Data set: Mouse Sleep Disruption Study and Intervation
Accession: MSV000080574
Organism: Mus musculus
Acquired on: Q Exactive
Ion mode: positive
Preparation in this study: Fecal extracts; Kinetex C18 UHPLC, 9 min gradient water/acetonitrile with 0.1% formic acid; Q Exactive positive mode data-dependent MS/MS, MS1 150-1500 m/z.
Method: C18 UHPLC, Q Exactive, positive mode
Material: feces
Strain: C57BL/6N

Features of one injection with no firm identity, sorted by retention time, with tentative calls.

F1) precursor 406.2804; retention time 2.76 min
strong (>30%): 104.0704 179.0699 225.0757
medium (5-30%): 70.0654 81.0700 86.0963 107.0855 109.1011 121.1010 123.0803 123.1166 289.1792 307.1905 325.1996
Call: Small ions: 123.1166 C9H15+, 109.1011 C8H13+, 107.0855 C8H11+, 104.0704 C4H10NO2+, 86.0963 C5H12N+, 81.0700 C6H9+, 70.0654 C4H8N+.

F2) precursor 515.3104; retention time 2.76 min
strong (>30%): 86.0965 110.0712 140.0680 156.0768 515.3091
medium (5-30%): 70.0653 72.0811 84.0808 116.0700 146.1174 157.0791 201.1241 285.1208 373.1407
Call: Small ions: 116.0700 C5H10NO2+, 86.0965 C5H12N+, 84.0808 C5H10N+, 72.0811 C4H10N+, 70.0653 C4H8N+.

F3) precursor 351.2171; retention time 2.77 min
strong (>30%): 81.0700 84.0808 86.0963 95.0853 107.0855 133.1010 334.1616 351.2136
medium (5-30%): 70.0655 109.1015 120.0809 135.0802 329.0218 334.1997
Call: Small ions: 133.1010 C10H13+, 120.0809 C8H10N+, 109.1015 C8H13+, 107.0855 C8H11+, 95.0853 C7H11+, 86.0963 C5H12N+, 84.0808 C5H10N+, 81.0700 C6H9+, 70.0655 C4H8N+.

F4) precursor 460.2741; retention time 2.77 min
strong (>30%): 104.0527 [C4H10NS+] 133.0316 [C5H9O2S+] 150.0583 [C5H12NO2S+]
medium (5-30%): 56.0500 [C3H6N+] 72.0811 [C4H10N+] 86.0964 [C5H12N+] 97.1011 [C7H13+] 189.1119 [C9H17O4+] 220.1336 [C13H18NO2+] 237.1602 250.1433 [C14H20NO3+] 267.1688 415.2221
weak (<5%): 70.0654 [C4H8N+]
Call: Best ion formula, uncertain: C23H42NO6S+. This scan alone may not settle the call.

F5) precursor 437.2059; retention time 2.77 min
strong (>30%): 437.2046 [C23H30N2NaO5+ precursor]
medium (5-30%): 70.0654 [C4H8N+] 84.0808 [C5H10N+] 86.0963 [C5H12N+] 109.0648 [C7H9O+] 225.0757 [C11H13O5+]
weak (<5%): 93.0696 [C7H9+] 95.0855 [C7H11+] 121.1009 123.1164 [C9H15+] 179.0707 [C10H11O3+] 204.1021 [C12H14NO2+] 267.0518 [C13H10NNaO4+•] 290.2111 [C18H28NO2+]
Call: Best ion formula, uncertain: C23H30N2NaO5+. Another ion of the same compound would help confirm this.

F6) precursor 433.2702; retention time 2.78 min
strong (>30%): 433.2676 [C24H37N2O5+ precursor]
medium (5-30%): 70.0654 [C4H8N+] 86.0965 [C5H12N+] 123.0551 [C6H7N2O+] 397.3076 415.3180
weak (<5%): 81.0700 [C6H9+] 95.0858 [C7H11+] 116.0705 [C5H10NO2+] 121.1014 133.1005 [C10H13+] 243.1340 [C11H19N2O4+] 335.2216 [C20H31O4+ (loss of C4H6N2O)] 415.2594 [C24H35N2O4+ (loss of H2O)]
Call: Best ion formula, uncertain: C24H37N2O5+. This scan alone may not settle the call.

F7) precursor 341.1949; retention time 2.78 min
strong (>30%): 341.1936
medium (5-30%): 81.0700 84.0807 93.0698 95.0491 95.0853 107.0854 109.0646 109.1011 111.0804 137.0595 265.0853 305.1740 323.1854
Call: Losses from the precursor: H2O to 323.1854, 2 H2O to 305.1740. Small ions: 109.1011 C8H13+, 107.0854 C8H11+, 95.0853 C7H11+, 93.0698 C7H9+, 84.0807 C5H10N+, 81.0700 C6H9+. Candidate ion formulas, none certain: C19H25N4O2+ 0.25.

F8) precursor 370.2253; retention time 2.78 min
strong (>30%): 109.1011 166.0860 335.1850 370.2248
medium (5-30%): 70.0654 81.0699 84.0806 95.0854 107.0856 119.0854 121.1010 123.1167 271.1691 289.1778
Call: Small ions: 123.1167 C9H15+, 119.0854 C9H11+, 109.1011 C8H13+, 107.0856 C8H11+, 95.0854 C7H11+, 84.0806 C5H10N+, 81.0699 C6H9+, 70.0654 C4H8N+.

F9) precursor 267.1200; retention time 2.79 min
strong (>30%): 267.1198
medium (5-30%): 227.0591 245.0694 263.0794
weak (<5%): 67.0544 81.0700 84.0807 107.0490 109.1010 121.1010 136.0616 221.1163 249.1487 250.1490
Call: Best ion formula, uncertain: C12H20NaO5+. Another ion of the same compound would help confirm this.

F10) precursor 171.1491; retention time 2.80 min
strong (>30%): 72.0446 [C3H6NO+ (loss of C6H13N)] 89.0709 [C3H9N2O+ (loss of C6H10)] 171.1491 [C9H19N2O+ precursor]
medium (5-30%): 55.0547 [C4H7+] 83.0856 [C6H11+ (loss of C3H8N2O)] 148.9769
weak (<5%): 73.0480 88.9525 89.9399 90.0743 97.1013 125.9614 130.0610 130.9663
Call: Ion C9H19N2O+, likely [M+H]+ of C9H18N2O; structure open.
Structure candidates for C9H18N2O [M+H]+, most likely first: 3-Cyclohexyl-1,1-dimethylurea, CN(C)C(=O)NC1CCCCC1 0.28 | not listed 0.72

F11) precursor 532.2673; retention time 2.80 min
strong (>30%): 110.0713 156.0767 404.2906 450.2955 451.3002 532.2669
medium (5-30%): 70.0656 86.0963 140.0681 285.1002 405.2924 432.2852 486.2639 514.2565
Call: Losses from the precursor: H2O to 514.2565, CH2O2 to 486.2639. Small ions: 86.0963 C5H12N+, 70.0656 C4H8N+.

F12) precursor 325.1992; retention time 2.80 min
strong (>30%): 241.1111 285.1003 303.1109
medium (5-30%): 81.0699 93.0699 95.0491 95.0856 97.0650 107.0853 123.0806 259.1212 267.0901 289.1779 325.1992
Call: Best ion formula, uncertain: C18H29O5+. This scan alone may not settle the call. Some main peaks are unassigned, so the spectrum may be mixed.

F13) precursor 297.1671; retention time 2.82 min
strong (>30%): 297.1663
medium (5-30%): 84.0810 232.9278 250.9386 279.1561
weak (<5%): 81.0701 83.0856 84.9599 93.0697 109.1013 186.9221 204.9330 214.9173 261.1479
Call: Losses from the precursor: H2O to 279.1561. Small ions: 109.1013 C8H13+, 93.0697 C7H9+, 84.0810 C5H10N+, 83.0856 C6H11+, 81.0701 C6H9+.

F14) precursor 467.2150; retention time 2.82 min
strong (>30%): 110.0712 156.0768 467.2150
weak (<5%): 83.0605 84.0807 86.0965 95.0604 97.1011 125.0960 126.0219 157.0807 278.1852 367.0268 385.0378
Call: Composition C24H32N2NaO6+; not identified further. Another ion of the same compound would help confirm this.

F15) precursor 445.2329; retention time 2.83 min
strong (>30%): 72.0810 [C4H10N+] 137.0595 [C8H9O2+] 250.1434 [C14H20NO3+] 267.1698 [C14H23N2O3+]
medium (5-30%): 118.0861 [C5H12NO2+] 179.0701 [C10H11O3+] 251.1469 268.1729 445.2334 [C24H33N2O6+ precursor]
weak (<5%): 70.0653 73.0842 86.0964 138.0627 249.1601 [C14H21N2O2+]
Call: [M+H]+ of C24H32N2O6; best candidate, uncertain: JBIR-94, COc1cc(CCC(=O)NCCCCNC(=O)CCc2ccc(O)c(OC)c2)ccc1O.
Structure candidates for C24H32N2O6 [M+H]+, most likely first: JBIR-94, COc1cc(CCC(=O)NCCCCNC(=O)CCc2ccc(O)c(OC)c2)ccc1O 0.70 | not listed 0.30
